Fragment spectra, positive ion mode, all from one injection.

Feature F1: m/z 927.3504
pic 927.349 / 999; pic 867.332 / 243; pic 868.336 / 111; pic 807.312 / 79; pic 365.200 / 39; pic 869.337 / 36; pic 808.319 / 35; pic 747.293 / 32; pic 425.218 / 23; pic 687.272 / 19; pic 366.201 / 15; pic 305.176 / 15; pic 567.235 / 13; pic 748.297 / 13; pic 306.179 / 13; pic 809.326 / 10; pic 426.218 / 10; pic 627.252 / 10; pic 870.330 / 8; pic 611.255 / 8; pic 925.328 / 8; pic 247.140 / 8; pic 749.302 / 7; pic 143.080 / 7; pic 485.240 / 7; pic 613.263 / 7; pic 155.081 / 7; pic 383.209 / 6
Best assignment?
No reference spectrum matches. Formula: undetermined. Neutral losses: C2H4O2 to 867.332, C6H12O6 to 747.293. Retention 353 s.

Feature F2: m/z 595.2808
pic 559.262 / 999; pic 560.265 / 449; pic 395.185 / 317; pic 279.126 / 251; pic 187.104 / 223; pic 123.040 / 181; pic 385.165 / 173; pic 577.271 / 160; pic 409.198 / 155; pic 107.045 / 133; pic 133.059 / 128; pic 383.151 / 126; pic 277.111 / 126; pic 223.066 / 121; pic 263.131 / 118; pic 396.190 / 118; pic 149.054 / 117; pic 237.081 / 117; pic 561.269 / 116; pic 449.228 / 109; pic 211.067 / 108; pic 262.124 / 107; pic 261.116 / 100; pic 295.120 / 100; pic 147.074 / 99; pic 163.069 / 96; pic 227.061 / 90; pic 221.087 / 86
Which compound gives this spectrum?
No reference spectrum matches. Formula: undetermined. Neutral losses: H2O to 577.271, 2 H2O to 559.262, C6H10O4 to 449.228. Retention 390 s.

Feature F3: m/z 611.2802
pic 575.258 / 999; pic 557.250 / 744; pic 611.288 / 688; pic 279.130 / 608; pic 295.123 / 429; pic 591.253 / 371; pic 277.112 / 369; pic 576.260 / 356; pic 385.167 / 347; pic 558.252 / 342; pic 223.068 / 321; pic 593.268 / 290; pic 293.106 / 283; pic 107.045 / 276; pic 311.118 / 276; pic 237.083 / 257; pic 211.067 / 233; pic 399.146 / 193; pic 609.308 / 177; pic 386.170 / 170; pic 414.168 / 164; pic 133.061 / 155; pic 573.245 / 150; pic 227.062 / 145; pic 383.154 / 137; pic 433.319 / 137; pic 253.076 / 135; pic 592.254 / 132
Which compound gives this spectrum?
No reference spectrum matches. Formula: undetermined. Neutral losses: H2O to 593.268, 2 H2O to 575.258, 3 H2O to 557.250. Retention 342 s.

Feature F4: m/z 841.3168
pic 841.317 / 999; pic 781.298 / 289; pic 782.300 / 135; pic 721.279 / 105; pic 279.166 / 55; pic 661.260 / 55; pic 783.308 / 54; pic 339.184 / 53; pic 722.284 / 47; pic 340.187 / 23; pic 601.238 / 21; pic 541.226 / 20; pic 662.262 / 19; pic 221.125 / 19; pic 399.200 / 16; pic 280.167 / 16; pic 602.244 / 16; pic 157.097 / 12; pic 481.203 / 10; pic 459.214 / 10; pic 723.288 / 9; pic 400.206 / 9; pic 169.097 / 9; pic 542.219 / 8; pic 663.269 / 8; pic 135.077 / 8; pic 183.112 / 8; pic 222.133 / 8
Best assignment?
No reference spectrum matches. Formula: undetermined. Neutral losses: C2H4O2 to 781.298, C6H12O6 to 661.260. Retention 343 s.

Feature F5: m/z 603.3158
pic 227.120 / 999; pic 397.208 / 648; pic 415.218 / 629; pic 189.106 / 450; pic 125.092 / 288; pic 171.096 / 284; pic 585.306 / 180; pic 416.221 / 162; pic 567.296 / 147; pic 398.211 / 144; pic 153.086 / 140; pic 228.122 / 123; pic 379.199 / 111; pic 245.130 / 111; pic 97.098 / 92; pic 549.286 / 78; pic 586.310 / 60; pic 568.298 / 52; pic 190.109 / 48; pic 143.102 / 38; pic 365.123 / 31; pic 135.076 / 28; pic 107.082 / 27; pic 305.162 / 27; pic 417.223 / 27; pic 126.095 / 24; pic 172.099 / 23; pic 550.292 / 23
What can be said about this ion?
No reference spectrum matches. Formula: undetermined. Neutral losses: H2O to 585.306, 2 H2O to 567.296. Retention 349 s.

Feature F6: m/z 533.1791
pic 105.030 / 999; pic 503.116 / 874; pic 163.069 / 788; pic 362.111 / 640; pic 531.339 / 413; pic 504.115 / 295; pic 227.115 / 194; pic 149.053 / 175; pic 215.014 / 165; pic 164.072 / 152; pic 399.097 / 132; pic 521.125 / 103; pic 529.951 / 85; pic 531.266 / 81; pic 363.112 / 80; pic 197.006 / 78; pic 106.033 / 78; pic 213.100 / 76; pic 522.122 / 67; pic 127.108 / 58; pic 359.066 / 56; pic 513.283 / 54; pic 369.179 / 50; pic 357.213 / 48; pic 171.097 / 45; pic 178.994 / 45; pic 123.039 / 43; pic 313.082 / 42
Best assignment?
Best ion formula, uncertain: C30H29O9+. Another ion of the same compound would help confirm this. Some main peaks are unassigned, so the spectrum may be mixed. Retention 398 s.

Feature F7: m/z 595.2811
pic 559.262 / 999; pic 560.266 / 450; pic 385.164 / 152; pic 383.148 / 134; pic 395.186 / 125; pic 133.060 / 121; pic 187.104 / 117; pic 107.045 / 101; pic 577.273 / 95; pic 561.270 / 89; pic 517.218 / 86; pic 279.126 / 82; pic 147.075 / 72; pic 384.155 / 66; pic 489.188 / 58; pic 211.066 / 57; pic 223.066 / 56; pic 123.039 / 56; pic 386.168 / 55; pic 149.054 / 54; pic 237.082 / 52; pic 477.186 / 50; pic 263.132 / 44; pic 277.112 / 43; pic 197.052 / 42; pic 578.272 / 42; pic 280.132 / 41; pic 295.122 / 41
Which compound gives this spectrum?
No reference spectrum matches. Ranked ion formulas (unconfirmed): C34H38F3N2O4+ (100% of fragment height). Neutral losses: 2 H2O to 559.262. Retention 389 s.

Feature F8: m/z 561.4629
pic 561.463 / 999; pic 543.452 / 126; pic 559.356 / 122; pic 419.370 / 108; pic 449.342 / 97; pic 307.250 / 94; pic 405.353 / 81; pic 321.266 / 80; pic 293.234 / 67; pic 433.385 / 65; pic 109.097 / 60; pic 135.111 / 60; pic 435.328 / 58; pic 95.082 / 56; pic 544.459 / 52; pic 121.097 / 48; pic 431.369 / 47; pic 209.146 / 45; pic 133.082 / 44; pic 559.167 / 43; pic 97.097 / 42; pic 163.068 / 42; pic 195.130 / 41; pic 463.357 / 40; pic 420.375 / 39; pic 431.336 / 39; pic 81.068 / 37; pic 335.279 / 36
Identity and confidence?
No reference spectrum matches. Formula: undetermined. Neutral losses: H2O to 543.452. Retention 410 s.

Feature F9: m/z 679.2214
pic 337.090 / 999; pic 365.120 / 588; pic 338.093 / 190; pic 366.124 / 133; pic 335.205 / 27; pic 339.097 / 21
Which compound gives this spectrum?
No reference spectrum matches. Ranked ion formulas (unconfirmed): C32H39O16+ (93% of fragment height); C27H39N2O18+ (93% of fragment height); C39H35O11+ (93% of fragment height). Retention 397 s.

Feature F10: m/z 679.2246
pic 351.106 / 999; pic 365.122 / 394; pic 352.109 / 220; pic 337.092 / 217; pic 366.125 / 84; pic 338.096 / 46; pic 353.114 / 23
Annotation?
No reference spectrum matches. Ranked ion formulas (unconfirmed): C32H39O16+ (89% of fragment height). The first would be C32H38O16 as [M+H]+. Retention 383 s.

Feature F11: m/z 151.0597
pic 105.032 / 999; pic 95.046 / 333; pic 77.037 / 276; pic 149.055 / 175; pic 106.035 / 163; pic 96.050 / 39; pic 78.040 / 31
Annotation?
C6H7N4O+; most likely C6H6N4O as [M+H]+. No structure assigned. A better scan would help confirm this. Estimated probability 0.76. Retention 363 s.

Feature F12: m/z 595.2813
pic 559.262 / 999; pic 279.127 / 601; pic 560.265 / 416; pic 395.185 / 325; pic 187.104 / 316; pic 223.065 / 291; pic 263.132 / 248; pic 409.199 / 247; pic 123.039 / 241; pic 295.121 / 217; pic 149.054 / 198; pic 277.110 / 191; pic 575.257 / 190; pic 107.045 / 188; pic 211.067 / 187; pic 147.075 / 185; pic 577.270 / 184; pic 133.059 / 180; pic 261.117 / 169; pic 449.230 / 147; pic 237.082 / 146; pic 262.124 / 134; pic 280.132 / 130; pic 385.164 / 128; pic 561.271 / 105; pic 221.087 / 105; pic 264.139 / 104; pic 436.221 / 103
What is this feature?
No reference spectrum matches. Formula: undetermined. Neutral losses: H2O to 577.270, 2 H2O to 559.262. Retention 379 s.

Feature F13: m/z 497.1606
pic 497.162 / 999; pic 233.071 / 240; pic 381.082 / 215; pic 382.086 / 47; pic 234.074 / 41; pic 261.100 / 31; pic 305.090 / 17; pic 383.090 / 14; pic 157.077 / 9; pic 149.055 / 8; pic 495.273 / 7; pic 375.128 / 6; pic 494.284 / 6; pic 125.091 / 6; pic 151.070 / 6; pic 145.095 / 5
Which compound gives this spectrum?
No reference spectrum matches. Ranked ion formulas (unconfirmed): C22H29N2O9S+ (87% of fragment height). Retention 340 s.

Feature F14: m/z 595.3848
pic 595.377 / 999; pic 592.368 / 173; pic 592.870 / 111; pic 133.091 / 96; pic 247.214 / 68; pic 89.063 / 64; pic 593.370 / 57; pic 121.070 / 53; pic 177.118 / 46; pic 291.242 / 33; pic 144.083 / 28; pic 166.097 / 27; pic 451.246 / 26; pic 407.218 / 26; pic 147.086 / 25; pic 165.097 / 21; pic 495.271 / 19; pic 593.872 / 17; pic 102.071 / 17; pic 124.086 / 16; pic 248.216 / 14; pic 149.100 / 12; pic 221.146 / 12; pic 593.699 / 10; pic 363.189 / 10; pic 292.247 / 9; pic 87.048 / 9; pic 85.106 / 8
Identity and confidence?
Best ion formula, uncertain: C31H56NaO9+. A better scan would help confirm this. Retention 421 s.

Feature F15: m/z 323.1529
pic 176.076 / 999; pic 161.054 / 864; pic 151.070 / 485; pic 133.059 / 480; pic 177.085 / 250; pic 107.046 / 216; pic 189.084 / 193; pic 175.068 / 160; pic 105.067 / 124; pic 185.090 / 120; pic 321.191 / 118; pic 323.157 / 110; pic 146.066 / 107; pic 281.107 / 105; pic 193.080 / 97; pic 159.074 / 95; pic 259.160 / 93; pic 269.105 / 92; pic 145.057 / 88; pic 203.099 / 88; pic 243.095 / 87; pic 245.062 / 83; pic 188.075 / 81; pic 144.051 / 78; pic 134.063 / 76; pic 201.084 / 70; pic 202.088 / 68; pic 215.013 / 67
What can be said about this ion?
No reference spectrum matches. Formula: undetermined. Neutral losses: C3H6 to 281.107. Retention 354 s.

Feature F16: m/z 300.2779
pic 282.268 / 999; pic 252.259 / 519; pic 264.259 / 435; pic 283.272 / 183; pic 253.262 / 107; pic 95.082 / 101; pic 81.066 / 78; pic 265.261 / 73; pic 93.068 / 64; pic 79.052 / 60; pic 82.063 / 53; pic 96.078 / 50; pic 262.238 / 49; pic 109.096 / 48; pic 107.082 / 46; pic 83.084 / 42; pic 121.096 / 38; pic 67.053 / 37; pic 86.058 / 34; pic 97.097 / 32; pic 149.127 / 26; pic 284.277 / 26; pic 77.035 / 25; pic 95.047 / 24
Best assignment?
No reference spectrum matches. Formula: undetermined. Neutral losses: H2O to 282.268, 2 H2O to 264.259. Retention 378 s.

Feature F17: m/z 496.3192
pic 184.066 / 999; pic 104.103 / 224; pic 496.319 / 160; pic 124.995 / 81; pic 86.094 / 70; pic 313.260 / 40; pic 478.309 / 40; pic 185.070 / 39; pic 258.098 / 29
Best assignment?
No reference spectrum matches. Ranked ion formulas (unconfirmed): C26H46N3O4S+ (76% of fragment height). Retention 393 s.

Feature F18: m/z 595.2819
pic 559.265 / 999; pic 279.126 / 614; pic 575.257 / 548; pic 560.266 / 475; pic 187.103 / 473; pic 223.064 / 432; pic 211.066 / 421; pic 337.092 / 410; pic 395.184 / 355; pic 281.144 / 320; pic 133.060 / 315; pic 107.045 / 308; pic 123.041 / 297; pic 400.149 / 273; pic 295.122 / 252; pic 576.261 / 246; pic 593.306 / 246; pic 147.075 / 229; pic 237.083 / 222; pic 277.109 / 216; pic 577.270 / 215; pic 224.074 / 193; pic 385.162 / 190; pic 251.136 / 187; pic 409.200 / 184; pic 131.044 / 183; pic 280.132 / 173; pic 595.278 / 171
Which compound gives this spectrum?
A weak lead: LPI 16:0, C25H49O12P, [M+Na]+. Another ion of the same compound would help confirm this. Estimated probability 0.68. Retention 380 s.
Peak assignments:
337.092: C9H22O11P+
123.041: C5H8NaO2+

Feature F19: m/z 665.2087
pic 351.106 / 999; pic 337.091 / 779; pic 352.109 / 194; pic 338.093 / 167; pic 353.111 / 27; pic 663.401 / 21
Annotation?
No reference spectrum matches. Ranked ion formulas (unconfirmed): C31H37O16+ (96% of fragment height). Retention 383 s.

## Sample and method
Organism: Homo sapiens
Acquired on: maXis
Preparation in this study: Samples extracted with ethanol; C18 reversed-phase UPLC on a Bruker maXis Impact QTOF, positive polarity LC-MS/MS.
Material: feces
Method: C18 RP-UPLC maXis Impact positive mode
Clinical group: healthy late preterm infant
